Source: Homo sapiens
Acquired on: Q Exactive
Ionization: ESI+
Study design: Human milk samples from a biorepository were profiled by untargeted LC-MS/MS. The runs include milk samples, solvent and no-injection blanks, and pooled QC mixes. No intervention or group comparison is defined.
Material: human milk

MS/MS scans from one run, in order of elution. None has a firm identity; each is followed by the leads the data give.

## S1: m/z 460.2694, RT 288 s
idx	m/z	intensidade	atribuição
1	91.8921	6
2	107.0856	10	C8H11+
3	119.0856	100	C9H11+
4	120.0890	10
5	133.0648	23	C9H9O+
6	135.0805	32	C9H11O+
7	281.1383	5	C15H21O5+ (loss of C11H17NO)
What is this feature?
Ion C26H38NO6+, likely [M+NH4]+ of C26H34O6; structure open. This scan alone may not settle the call.

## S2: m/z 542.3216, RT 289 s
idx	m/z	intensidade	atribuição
1	81.0701	5	C6H9+
2	86.0965	28	C5H12N+
3	146.9818	67	C2H5NaO4P+
4	184.0734	100
5	337.2738	15	C21H37O3+
6	483.2487	10	C23H41NaO7P+ (loss of C3H9N)
What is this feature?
Best ion formula, uncertain: C26H50NNaO7P+. Likely class: Glycerophospholipids.

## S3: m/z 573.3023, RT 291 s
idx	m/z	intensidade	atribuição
1	57.0340	7	C3H5O+
2	57.0704	21	C4H9+
3	62.9032	4
4	67.0655	4
5	71.0859	20	C5H11+
6	81.0699	11	C6H9+
7	83.0856	8	C6H11+
8	85.1015	8	C6H13+
9	91.8910	7
10	95.0855	15	C7H11+
11	97.1012	7	C7H13+
12	109.1013	8	C8H13+
13	184.8331	5
14	271.7456	7
15	313.2739	100	C19H37O3+
16	314.2787	24
17	335.2565	6
18	365.8005	6
19	487.3225	5
20	518.9777	5
21	553.7572	5
Best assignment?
Probably LPI 16:0, C25H49O12P, as [M+H]+.

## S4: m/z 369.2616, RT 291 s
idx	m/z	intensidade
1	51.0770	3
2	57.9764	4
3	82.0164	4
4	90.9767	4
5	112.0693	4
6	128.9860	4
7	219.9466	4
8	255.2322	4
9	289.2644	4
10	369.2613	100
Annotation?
Best ion formula, uncertain: C19H38NaO5+. This ion alone may not settle the call.

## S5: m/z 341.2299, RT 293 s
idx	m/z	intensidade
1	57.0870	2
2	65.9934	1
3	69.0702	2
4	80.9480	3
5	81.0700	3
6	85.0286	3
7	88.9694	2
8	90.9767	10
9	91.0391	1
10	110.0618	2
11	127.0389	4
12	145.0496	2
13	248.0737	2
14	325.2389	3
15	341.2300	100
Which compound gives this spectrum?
By mass alone: 127.0389 C6H7O3+, 91.0391 C3H7O3+, 85.0286 C4H5O2+, 81.0700 C6H9+, 69.0702 C5H9+. No formula scored well. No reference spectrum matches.

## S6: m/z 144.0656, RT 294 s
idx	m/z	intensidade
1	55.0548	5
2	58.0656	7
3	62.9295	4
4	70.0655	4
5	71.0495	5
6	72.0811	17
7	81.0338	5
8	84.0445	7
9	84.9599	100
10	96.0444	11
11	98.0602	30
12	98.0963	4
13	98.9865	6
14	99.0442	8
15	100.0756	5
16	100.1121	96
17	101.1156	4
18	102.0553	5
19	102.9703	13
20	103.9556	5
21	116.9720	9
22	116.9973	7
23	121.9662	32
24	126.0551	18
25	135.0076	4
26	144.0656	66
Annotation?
The ion is C6H10NO3+. This ion alone may not settle the call. Much of the strong signal is not assigned to this ion.

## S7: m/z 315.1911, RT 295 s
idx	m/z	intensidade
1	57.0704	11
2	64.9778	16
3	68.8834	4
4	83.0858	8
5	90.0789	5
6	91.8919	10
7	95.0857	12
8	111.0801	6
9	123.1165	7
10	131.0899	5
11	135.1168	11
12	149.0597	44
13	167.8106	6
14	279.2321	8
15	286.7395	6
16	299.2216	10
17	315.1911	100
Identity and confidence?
By mass alone: 135.1168 C10H15+, 123.1165 C9H15+, 111.0801 C7H11O+, 95.0857 C7H11+, 83.0858 C6H11+, 57.0704 C4H9+. No formula scored well. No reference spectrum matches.

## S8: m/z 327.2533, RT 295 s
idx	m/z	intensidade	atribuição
1	57.0340	14	C3H5O+
2	57.0704	100	C4H9+
3	67.0546	34	C5H7+
4	69.0702	39	C5H9+
5	71.0859	17	C5H11+
6	81.0701	70	C6H9+
7	83.0857	43	C6H11+
8	85.1013	15	C6H13+
9	93.0700	19	C7H9+
10	95.0856	62	C7H11+
11	97.0649	16	C6H9O+
12	97.1012	39	C7H13+
13	98.9842	18
14	107.0857	17	C8H11+
15	109.1012	69	C8H13+
16	121.1013	36	C9H13+
17	123.1169	27	C9H15+
18	127.1119	56	C8H15O+
19	133.1011	17	C10H13+ (loss of C9H22O4)
20	135.1170	31	C10H15+ (loss of C9H20O4)
21	137.1326	17	C10H17+ (loss of C9H18O4)
22	147.1167	15	C11H15+ (loss of C8H20O4)
23	149.1328	17	C11H17+ (loss of C8H18O4)
24	217.1948	22	C16H25+ (loss of C3H10O4)
25	219.2110	20	C16H27+ (loss of C3H8O4)
26	271.2272	20	C16H31O3+ (loss of C3H4O)
27	311.2578	15
28	327.2531	59	C19H35O4+ precursor
Best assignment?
A weak lead: MG 16:1;O, C19H36O5, [M+H-H2O]+.

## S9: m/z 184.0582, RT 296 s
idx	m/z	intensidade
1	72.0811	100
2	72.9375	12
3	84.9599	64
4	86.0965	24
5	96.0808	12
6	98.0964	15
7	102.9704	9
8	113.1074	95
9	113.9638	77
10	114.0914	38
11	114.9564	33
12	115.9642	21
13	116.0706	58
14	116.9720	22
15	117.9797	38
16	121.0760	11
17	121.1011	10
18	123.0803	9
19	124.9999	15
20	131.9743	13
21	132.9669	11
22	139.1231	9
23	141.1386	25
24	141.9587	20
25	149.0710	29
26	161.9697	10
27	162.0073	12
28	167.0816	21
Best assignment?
Best ion formula, uncertain: C6H11NNaO4+. Much of the strong signal is not assigned to this ion.

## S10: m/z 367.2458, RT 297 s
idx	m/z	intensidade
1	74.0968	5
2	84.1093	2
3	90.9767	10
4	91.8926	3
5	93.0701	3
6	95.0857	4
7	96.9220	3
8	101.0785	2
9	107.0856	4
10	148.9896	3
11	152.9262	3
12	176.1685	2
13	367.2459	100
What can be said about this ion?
Best ion formula, uncertain: C19H36NaO5+. This ion alone may not settle the call.

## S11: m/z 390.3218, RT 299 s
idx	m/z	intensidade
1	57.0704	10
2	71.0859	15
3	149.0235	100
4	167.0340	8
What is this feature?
Ion C21H44NO5+, likely [M+NH4]+ of C21H40O5; structure open.

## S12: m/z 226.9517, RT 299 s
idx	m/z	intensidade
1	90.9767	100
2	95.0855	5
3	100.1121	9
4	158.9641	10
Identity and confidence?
Reads as salt cluster ion (C3H3O6Na4+).

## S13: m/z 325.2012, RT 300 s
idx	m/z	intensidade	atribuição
1	57.0704	10	C4H9+
2	111.0442	4	C6H7O2+
3	153.0548	8	C8H9O3+ (loss of C10H20O2)
4	181.0494	4	C9H9O4+ (loss of C9H20O)
5	191.1065	4	C12H15O2+ (loss of C6H14O3)
6	209.1174	100	C12H17O3+ (loss of C6H12O2)
7	210.1206	14
8	237.1123	86	C13H17O4+ (loss of C5H12O)
9	238.1156	10
10	269.1385	18	C14H21O5+ (loss of C4H8)
11	293.1747	7	C17H25O4+ (loss of CH4O)
12	325.2018	5	C18H29O5+ precursor
Which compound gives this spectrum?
Ion C18H29O5+, likely [M+H]+ of C18H28O5; structure open.

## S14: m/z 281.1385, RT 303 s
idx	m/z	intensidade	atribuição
1	69.0702	4	C5H9+
2	71.0859	6	C5H11+
3	75.9181	5
4	81.0700	10	C6H9+
5	82.9450	10
6	97.1013	5	C7H13+ (loss of C8H8O5)
7	98.9038	5
8	99.0809	5	C6H11O+ (loss of C9H10O4)
9	109.1013	6	C8H13+ (loss of C7H8O5)
10	121.1013	5	C9H13+ (loss of C6H8O5)
11	123.0804	6	C8H11O+ (loss of C7H10O4)
12	133.0648	100	C9H9O+ (loss of C6H12O4)
13	134.0682	11
14	173.0444	9	C7H9O5+ (loss of C8H12)
15	220.1773	5
16	266.0183	5
17	281.1378	6	C15H21O5+ precursor
Identity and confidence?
Ion C15H21O5+, likely [M+H]+ of C15H20O5; structure open.

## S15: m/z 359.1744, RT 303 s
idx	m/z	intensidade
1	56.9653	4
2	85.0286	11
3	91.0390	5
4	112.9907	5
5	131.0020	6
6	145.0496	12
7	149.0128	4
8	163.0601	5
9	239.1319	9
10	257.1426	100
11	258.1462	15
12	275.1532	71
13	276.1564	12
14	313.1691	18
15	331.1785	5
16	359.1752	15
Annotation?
Neutral losses: CH2O2 to 313.1691. By mass alone: 145.0496 C6H9O4+, 91.0390 C3H7O3+, 85.0286 C4H5O2+. Ranked ion formulas (unconfirmed): C14H33O6P2+ (score 0.12, explains 79%). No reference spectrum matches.

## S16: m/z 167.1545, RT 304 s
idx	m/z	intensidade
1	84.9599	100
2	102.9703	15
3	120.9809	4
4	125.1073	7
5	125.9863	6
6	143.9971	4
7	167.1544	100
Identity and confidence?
Best ion formula, uncertain: C10H19N2+. The call may need more than this one scan. Much of the strong signal is not assigned to this ion.

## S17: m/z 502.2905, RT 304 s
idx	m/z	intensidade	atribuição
1	55.0548	5	C4H7+
2	57.0340	6	C3H5O+
3	57.0705	12	C4H9+
4	67.0546	11	C5H7+
5	69.0703	12	C5H9+
6	71.0860	7	C5H11+
7	72.0120	4
8	79.0546	6	C6H7+
9	81.0701	15	C6H9+
10	83.0858	11	C6H11+
11	95.0855	16	C7H11+
12	97.1013	13	C7H13+
13	109.1013	8	C8H13+
14	115.1499	5
15	120.9662	100
16	121.1011	9	C9H13+
17	145.9982	5	C2H6NNaO3P+
18	159.0342	4
19	164.0085	66	C2H8NNaO4P+
20	167.0966	4
21	269.0249	4
22	324.2982	5
23	339.2901	32	C21H39O3+ (loss of C2H7NNaO4P)
24	340.2935	6
25	459.2479	13	C21H41NaO7P+ (loss of C2H5N)
26	465.3167	4
27	502.2884	7	C23H46NNaO7P+ precursor
Best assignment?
The ion is C23H46NNaO7P+. Likely class: Glycerophospholipids.

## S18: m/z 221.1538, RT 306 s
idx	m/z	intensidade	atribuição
1	57.0704	100	C4H9+ (loss of C10H12O2)
2	58.0656	23
3	58.0737	5
4	90.9767	33
5	91.0543	8	C7H7+ (loss of C7H14O2)
6	91.8906	8
7	91.8930	4
8	119.0493	28	C8H7O+ (loss of C6H14O)
9	119.0858	4	C9H11+ (loss of C5H10O2)
10	125.0596	8	C7H9O2+ (loss of C7H12)
11	135.0441	6	C8H7O2+ (loss of C6H14)
12	137.0597	22	C8H9O2+ (loss of C6H12)
13	137.0959	6	C9H13O+ (loss of C5H8O)
14	147.0805	4	C10H11O+ (loss of C4H10O)
15	151.0753	6	C9H11O2+ (loss of C5H10)
16	163.0390	4
17	165.0547	10
18	165.0912	25	C10H13O2+ (loss of C4H8)
19	166.0941	5
20	178.1227	19
21	193.1227	7	C12H17O2+ (loss of C2H4)
22	221.1541	5	C14H21O2+ precursor
Annotation?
Likely 2,6-Di-tert-butyl-1,4-benzoquinone, CC(C)(C)C1=CC(=O)C=C(C(C)(C)C)C1=O (C14H20O2, [M+H]+).
Chance of each structure for C14H20O2 [M+H]+: 2,6-Di-tert-butyl-1,4-benzoquinone, CC(C)(C)C1=CC(=O)C=C(C(C)(C)C)C1=O: 0.81 | CC(C)(C)C1=CC(=O)C(C(C)(C)C)=CC1=O: 0.07 | none of these: 0.12

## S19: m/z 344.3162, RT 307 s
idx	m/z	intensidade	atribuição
1	70.0655	13	C4H8N+
2	88.0758	100	C4H10NO+
3	106.0863	24	C4H12NO2+
4	161.0295	4
5	283.2633	31	C18H35O2+ (loss of C2H7NO)
6	284.2669	6
7	344.3163	39	C20H42NO3+ precursor
Which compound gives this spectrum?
[M+H]+ of C20H41NO3; a weak lead is N,N-bis(2-hydroxyethyl)hexadecanamide, CCCCCCCCCCCCCCCC(=O)N(CCO)CCO or something close to it. Likely class: Fatty Acyls.
Chance of each structure for C20H41NO3 [M+H]+: N,N-bis(2-hydroxyethyl)hexadecanamide, CCCCCCCCCCCCCCCC(=O)N(CCO)CCO: 0.65 | 2-(2-hydroxyethylamino)ethyl hexadecanoate, CCCCCCCCCCCCCCCC(=O)OCCNCCO (in silico): 0.04 | none of these: 0.31
